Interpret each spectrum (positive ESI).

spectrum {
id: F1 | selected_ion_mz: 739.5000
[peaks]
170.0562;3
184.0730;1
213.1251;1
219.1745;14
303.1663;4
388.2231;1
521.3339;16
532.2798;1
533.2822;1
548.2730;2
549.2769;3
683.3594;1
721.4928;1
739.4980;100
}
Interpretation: Formula candidates: C42H67N4O7+ (72% of fragment height). Fragments with one fitting formula: 170.0562 C6H8N3O3+. Retention time: 8.7 min.

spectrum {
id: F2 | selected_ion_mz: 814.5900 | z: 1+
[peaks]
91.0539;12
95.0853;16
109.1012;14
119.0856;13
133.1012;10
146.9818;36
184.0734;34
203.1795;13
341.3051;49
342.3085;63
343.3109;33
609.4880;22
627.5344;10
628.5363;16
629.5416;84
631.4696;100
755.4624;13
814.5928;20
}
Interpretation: Fragments with one fitting formula: 133.1012 C10H13+, 119.0856 C9H11+, 109.1012 C8H13+, 95.0853 C7H11+, 91.0539 C7H7+. Retention time: 17.3 min.

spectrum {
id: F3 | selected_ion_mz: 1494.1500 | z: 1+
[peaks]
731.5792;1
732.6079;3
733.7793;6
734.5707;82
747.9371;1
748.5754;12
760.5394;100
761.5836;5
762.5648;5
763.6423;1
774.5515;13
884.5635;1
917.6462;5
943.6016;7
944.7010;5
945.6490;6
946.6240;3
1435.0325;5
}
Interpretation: Best ion formula, uncertain: C80H164N2NaO16P2+. This ion alone may not settle the call. Much of the strong signal is not assigned to this ion. Retention time: 20.3 min.

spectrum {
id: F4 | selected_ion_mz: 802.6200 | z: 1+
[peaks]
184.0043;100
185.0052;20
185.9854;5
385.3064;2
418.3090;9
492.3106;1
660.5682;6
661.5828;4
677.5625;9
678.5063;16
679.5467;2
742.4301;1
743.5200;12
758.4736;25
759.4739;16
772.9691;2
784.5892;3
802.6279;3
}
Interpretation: Best ion formula, uncertain: C45H87NO8P+. What was isolated is the M+2 isotope of that ion. Retention time: 21.7 min.

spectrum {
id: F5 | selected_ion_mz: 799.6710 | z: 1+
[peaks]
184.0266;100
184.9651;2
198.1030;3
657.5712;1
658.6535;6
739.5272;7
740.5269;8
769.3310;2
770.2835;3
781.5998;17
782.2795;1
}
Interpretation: Best ion formula, uncertain: C46H92N2O6P+. A better scan would help confirm this. Retention time: 22.5 min.

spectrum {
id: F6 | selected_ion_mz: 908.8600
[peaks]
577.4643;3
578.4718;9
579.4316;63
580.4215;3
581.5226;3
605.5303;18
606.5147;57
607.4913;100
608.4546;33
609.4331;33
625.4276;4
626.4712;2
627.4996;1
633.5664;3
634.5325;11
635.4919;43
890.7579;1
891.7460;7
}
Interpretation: The ion is C57H114NO6+. A better scan would help confirm this. Much of the strong signal is not assigned to this ion. Retention time: 29.2 min.

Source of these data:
Source: Homo sapiens
Instrument: LTQ Velos ETD
This injection: clinical group: undiagnosed disease network participant (proband or relative); method: LC-MS/MS lipidomics, positive mode; material: blood plasma
Project: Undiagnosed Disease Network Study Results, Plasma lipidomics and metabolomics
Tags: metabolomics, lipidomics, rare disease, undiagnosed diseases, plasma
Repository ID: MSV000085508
